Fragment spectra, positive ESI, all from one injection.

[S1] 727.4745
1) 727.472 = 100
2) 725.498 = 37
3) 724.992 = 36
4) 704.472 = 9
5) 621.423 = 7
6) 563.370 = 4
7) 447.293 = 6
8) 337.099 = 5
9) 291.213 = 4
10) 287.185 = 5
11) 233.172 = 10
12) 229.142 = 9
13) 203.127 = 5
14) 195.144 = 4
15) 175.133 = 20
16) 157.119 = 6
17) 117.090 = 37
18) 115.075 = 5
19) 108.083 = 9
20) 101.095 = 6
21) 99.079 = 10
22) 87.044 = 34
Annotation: Small ions: 117.090 C6H13O2+, 115.075 C6H11O2+, 101.095 C6H13O+, 99.079 C6H11O+, 87.044 C4H7O2+. No confident formula. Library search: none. Retention 516 s.

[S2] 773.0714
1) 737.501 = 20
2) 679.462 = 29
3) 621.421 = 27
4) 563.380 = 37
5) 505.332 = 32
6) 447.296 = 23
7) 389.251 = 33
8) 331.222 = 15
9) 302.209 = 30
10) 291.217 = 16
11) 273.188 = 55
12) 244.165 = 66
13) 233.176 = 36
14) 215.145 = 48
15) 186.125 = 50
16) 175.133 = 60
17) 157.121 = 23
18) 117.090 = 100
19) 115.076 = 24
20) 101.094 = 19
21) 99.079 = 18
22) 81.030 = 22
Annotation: Small ions: 157.121 C9H17O2+, 117.090 C6H13O2+. No confident formula. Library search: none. Retention 516 s.

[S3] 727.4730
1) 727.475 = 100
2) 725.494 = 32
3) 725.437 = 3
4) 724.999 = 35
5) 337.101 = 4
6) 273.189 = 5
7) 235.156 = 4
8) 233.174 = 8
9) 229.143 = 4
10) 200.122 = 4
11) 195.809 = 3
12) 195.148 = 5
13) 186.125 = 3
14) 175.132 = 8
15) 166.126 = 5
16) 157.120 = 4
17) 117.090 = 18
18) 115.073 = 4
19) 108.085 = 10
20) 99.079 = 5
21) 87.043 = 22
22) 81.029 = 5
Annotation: Small ions: 87.043 C4H7O2+. No confident formula. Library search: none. Retention 517 s.

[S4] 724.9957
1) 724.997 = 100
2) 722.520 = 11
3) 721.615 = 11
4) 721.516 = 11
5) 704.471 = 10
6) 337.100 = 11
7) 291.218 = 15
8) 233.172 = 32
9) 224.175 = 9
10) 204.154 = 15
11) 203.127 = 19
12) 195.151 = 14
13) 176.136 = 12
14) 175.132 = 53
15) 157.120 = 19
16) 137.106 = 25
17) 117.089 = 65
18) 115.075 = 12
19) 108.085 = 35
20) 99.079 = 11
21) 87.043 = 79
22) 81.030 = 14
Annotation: Small ions: 137.106 C8H13N2+, 115.075 C6H11O2+. No confident formula. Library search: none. Retention 518 s.

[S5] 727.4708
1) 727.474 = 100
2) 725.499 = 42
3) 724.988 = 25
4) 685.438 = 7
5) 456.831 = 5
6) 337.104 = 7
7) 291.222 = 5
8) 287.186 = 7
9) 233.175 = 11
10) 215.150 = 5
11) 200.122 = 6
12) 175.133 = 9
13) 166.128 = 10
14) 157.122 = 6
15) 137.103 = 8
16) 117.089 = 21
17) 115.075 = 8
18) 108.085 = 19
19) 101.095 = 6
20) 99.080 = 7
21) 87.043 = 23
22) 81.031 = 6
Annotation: Small ions: 115.075 C6H11O2+, 101.095 C6H13O+, 99.080 C6H11O+, 87.043 C4H7O2+. No confident formula. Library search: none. Retention 518 s.

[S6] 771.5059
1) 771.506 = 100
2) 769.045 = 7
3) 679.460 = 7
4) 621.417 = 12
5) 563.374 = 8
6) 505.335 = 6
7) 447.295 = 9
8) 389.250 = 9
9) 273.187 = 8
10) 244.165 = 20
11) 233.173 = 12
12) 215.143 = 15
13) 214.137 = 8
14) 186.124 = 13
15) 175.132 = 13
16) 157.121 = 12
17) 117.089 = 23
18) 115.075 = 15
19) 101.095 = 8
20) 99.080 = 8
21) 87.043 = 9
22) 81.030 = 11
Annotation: Small ions: 157.121 C9H17O2+, 115.075 C6H11O2+, 101.095 C6H13O+, 99.080 C6H11O+, 87.043 C4H7O2+. No confident formula. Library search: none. Retention 519 s.

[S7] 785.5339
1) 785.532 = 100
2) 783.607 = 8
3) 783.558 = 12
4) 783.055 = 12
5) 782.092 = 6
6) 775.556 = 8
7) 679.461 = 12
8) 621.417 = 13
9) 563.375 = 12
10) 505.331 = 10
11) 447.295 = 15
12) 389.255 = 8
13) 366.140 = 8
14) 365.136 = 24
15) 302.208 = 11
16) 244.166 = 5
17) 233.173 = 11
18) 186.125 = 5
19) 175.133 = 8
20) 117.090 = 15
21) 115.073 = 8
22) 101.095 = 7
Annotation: Small ions: 101.095 C6H13O+. No confident formula. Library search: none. Retention 519 s.

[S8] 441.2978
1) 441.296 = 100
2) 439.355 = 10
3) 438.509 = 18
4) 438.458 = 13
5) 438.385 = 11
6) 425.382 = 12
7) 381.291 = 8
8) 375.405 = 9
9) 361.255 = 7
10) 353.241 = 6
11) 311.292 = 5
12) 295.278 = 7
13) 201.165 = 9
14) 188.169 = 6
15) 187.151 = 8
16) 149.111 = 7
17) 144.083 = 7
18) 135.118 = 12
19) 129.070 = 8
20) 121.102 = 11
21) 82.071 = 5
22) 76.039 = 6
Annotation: Ion formula probably C26H42NaO4+. A better scan would help confirm this. Retention 521 s.

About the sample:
Organism or sample type: Homo sapiens
Instrument: maXis
Preparation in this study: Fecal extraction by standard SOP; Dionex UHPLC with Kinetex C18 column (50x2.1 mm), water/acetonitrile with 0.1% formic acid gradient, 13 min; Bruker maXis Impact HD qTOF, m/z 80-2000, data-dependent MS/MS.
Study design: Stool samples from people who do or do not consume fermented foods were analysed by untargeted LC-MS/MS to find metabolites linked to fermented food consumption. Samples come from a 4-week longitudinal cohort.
Material: feces
Project: Danone fermentation study
Accession: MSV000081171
